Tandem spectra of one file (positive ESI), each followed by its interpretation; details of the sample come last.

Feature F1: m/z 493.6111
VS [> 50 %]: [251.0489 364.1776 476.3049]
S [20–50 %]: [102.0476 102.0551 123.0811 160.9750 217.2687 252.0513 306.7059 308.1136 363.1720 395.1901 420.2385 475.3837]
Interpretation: Fragments with one fitting formula: 102.0551 C4H8NO2+. No formula scored well. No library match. tR 5.2 min. CE 32.

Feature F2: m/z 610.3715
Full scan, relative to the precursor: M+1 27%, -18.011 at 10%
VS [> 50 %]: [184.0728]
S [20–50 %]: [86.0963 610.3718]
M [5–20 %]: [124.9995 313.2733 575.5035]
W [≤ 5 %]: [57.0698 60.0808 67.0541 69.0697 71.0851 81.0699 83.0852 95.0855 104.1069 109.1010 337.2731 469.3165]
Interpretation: A weak lead: PC 21:1;O2, C29H56NO10P, [M+H]+. Estimated probability 0.95. tR 5.2 min. CE 32.

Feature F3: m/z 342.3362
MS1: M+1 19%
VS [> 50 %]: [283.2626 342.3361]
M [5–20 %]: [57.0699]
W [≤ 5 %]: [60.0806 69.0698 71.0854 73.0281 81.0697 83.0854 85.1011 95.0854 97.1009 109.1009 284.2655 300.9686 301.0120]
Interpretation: Neutral losses: C3H9N to 283.2626. Main product ions: 283.2626 C18H35O2+, 71.0854 C5H11+, 57.0699 C4H9+. Likely hexadecanoylcholine, CCCCCCCCCCCCCCCC(=O)OCC[N+](C)(C)C or a close isomer (C21H44NO2, [M]+). Likely class: Organonitrogen compounds. Estimated probability 0.71. tR 5.2 min. CE 32.
Structure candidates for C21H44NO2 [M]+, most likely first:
hexadecanoylcholine, CCCCCCCCCCCCCCCC(=O)OCC[N+](C)(C)C: 0.71
something else: 0.29

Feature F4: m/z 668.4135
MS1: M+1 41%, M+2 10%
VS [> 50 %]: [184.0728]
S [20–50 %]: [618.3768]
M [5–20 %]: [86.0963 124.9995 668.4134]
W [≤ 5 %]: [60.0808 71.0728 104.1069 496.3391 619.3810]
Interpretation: Ion formula probably C32H63NO11P+. This ion alone may not settle the call. Estimated probability 0.54. tR 5.3 min. CE 32.

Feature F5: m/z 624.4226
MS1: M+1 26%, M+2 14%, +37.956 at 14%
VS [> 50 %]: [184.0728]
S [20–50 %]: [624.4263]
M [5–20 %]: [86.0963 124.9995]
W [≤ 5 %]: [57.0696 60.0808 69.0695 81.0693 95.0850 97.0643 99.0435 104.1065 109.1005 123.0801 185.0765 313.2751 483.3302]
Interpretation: Fragments with one fitting formula: 86.0963 C5H12N+. Formula candidates: C31H63NO9P+ 0.64. Top candidate: [M+H]+ of C31H62NO9P. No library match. tR 5.2 min. CE 32.

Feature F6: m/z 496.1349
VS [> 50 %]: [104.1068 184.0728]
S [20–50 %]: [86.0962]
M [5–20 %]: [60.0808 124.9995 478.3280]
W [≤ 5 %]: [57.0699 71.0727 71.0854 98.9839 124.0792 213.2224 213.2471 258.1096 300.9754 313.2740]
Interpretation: Fragments with one fitting formula: 104.1068 C5H14NO+, 86.0962 C5H12N+, 60.0808 C3H10N+. Commonly read as 104.1068 (choline), though other structures fit. Formula candidates: C22H27NO10P+ 0.12. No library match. The spectrum may be mixed. tR 5.2 min. CE 32.

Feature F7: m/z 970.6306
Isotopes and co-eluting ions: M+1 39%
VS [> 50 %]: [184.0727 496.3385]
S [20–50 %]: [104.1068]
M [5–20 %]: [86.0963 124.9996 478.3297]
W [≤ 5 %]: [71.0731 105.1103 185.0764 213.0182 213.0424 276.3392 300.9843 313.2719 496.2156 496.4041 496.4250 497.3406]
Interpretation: Fragments with one fitting formula: 104.1068 C5H14NO+, 86.0963 C5H12N+. Commonly read as 104.1068 (choline), though other structures fit. No formula scored well. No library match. tR 5.3 min. CE 32.

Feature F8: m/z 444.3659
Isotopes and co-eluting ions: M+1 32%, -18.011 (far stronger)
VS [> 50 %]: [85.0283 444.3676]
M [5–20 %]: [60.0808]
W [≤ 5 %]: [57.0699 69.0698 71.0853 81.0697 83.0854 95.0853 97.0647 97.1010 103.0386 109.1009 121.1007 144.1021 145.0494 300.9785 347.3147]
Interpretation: Peaks explained: 145.0494 C6H9O4+, 109.1009 C8H13+, 85.0283 C4H5O2+, 83.0854 C6H11+, 69.0698 C5H9+, 60.0808 C3H10N+. A weak lead: CAR 18:0;O, C25H49NO5, [M+H]+. Estimated probability 0.60. tR 5.3 min. CE 32.

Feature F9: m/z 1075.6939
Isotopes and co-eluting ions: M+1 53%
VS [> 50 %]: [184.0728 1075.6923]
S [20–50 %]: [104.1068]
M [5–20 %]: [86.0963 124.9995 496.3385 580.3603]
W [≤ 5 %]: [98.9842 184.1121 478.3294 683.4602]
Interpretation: Fragments with one fitting formula: 104.1068 C5H14NO+, 86.0963 C5H12N+. Commonly read as 104.1068 (choline), though other structures fit. No formula scored well. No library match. tR 5.3 min. CE 32.

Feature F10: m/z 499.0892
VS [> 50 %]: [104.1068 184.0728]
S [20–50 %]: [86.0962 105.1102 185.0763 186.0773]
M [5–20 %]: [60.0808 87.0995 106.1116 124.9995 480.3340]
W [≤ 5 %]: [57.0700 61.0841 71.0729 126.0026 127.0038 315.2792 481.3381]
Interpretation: Fragments with one fitting formula: 104.1068 C5H14NO+, 86.0962 C5H12N+, 60.0808 C3H10N+. Commonly read as 104.1068 (choline), though other structures fit. No formula scored well. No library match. The spectrum may be mixed. tR 5.2 min. CE 32.

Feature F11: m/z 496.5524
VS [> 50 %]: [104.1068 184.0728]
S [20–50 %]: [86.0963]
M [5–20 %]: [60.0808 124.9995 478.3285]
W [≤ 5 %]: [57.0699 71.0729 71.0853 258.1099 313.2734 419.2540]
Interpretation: Fragments with one fitting formula: 104.1068 C5H14NO+, 86.0963 C5H12N+, 60.0808 C3H10N+. Commonly read as 104.1068 (choline), though other structures fit. No formula scored well. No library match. The spectrum may be mixed. tR 5.2 min. CE 32.

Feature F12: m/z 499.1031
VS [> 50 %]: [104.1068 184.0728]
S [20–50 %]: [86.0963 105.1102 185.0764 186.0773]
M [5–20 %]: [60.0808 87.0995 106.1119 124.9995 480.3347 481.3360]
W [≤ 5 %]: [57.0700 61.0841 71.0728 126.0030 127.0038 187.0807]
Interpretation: Fragments with one fitting formula: 104.1068 C5H14NO+, 86.0963 C5H12N+, 60.0808 C3H10N+. Commonly read as 104.1068 (choline), though other structures fit. No formula scored well. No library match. The spectrum may be mixed. tR 5.2 min. CE 32.

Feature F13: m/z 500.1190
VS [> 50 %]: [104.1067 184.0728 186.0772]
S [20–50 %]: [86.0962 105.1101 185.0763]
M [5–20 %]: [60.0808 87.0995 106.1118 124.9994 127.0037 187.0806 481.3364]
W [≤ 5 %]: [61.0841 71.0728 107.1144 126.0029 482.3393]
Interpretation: Fragments with one fitting formula: 104.1067 C5H14NO+, 86.0962 C5H12N+, 60.0808 C3H10N+. Commonly read as 104.1067 (choline), though other structures fit. No formula scored well. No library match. The spectrum may be mixed. tR 5.3 min. CE 32.

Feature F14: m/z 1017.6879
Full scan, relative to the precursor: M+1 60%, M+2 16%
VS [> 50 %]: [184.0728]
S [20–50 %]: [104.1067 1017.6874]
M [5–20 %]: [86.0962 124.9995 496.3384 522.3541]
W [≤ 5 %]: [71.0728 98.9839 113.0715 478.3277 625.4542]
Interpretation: Fragments with one fitting formula: 104.1067 C5H14NO+, 86.0962 C5H12N+. Commonly read as 104.1067 (choline), though other structures fit. No formula scored well. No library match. tR 5.2 min. CE 32.

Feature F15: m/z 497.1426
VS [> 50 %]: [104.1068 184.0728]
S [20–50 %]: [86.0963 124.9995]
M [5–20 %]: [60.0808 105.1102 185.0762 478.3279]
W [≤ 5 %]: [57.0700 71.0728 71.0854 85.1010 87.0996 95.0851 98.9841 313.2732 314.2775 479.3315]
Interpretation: Fragments with one fitting formula: 104.1068 C5H14NO+, 86.0963 C5H12N+, 60.0808 C3H10N+. Commonly read as 104.1068 (choline), though other structures fit. No formula scored well. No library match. The spectrum may be mixed. tR 5.3 min. CE 32.

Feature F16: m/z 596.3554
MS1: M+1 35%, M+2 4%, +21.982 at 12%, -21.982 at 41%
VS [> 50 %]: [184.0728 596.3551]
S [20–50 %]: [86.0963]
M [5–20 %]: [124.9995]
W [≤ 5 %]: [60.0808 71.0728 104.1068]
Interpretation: Probably PC 20:1;O2, C28H54NO10P, as [M+H]+. Estimated probability 0.78. tR 5.2 min. CE 32.

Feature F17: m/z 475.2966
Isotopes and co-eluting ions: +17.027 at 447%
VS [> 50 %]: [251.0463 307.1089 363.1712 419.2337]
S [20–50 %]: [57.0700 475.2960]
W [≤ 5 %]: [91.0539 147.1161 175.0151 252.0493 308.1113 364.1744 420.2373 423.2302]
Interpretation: Neutral losses: C4H8 to 419.2337. Tentatively bis(2,4-ditert-butylphenyl) hydrogen phosphate, CC(C)(C)c1ccc(OP(=O)(O)Oc2ccc(C(C)(C)C)cc2C(C)(C)C)c(C(C)(C)C)c1 (C28H43O4P, [M+H]+). Likely class: Organic phosphoric acids and derivatives. Estimated probability 0.58. tR 5.3 min. CE 32.
Structure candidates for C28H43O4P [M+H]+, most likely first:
bis(2,4-ditert-butylphenyl) hydrogen phosphate, CC(C)(C)c1ccc(OP(=O)(O)Oc2ccc(C(C)(C)C)cc2C(C)(C)C)c(C(C)(C)C)c1: 0.58
something else: 0.42

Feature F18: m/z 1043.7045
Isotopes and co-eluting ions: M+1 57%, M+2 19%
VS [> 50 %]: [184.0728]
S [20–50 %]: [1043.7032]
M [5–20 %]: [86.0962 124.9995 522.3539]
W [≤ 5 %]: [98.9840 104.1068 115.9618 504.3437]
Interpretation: Probably LPC 18:1, C26H52NO7P, as [2M+H]+. This ion alone may not settle the call. Estimated probability 0.80. tR 5.2 min. CE 32.

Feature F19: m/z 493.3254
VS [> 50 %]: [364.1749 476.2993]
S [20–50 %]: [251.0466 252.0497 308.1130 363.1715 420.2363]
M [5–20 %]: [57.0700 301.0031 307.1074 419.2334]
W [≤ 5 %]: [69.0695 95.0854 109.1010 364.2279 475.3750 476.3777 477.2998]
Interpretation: Neutral losses: NH3 to 476.2993. Ion formula probably C28H47NO4P+. The selected precursor is its M+1 isotope peak. The spectrum may be mixed. tR 5.3 min. CE 32.

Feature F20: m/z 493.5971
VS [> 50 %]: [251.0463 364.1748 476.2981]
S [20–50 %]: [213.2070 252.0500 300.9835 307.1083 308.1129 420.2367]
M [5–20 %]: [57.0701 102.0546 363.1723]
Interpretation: Fragments with one fitting formula: 102.0546 C4H8NO2+, 57.0701 C4H9+. No formula scored well. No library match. tR 5.2 min. CE 32.

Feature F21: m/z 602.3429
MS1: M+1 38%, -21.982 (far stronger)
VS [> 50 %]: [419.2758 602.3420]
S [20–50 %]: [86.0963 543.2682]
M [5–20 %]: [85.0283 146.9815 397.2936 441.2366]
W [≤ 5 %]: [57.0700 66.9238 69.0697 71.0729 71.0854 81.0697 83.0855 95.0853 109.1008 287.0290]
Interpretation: Neutral losses: C3H9N to 543.2682. Main product ions: 543.2682 C25H45NaO9P+, 86.0963 C5H12N+. A weak lead: PC 20:1;O, C28H54NO9P, [M+Na]+. Estimated probability 0.68. tR 5.3 min. CE 32.

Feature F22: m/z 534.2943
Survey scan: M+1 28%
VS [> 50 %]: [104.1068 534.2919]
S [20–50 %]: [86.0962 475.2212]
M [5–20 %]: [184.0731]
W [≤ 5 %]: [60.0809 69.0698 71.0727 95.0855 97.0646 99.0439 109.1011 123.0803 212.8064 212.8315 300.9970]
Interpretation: Neutral losses: C3H9N to 475.2212. Probably LPC 16:0, C24H50NO7P, as [M+K]+. Estimated probability 0.82. tR 5.2 min. CE 32.

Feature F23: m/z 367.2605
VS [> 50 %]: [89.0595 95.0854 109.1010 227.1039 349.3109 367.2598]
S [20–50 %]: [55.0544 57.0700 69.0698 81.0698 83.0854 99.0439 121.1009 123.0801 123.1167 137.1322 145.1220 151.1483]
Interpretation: Fragments with one fitting formula: 109.1010 C8H13+, 95.0854 C7H11+, 89.0595 C4H9O2+. Commonly read as 89.0595 (polyethylene glycol unit), though other structures fit. No formula scored well. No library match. The spectrum may be mixed. tR 5.2 min. CE 32.

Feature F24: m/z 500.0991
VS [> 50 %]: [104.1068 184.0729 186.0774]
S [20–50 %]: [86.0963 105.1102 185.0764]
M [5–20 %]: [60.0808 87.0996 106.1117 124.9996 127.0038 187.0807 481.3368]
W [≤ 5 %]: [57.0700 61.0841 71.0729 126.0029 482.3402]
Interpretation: Fragments with one fitting formula: 104.1068 C5H14NO+, 86.0963 C5H12N+, 60.0808 C3H10N+. Commonly read as 104.1068 (choline), though other structures fit. No formula scored well. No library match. The spectrum may be mixed. tR 5.3 min. CE 32.

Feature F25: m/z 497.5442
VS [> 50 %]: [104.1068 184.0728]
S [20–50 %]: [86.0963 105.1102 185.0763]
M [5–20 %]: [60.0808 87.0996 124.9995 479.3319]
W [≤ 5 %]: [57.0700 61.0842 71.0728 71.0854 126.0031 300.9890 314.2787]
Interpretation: Fragments with one fitting formula: 104.1068 C5H14NO+, 86.0963 C5H12N+, 60.0808 C3H10N+. Commonly read as 104.1068 (choline), though other structures fit. No formula scored well. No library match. The spectrum may be mixed. tR 5.3 min. CE 32.

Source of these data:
Species: Mus musculus
Instrument: Thermo Q Exactive HF hybrid Orbitrap
Material: liver
Medium: standard chow diet
Project: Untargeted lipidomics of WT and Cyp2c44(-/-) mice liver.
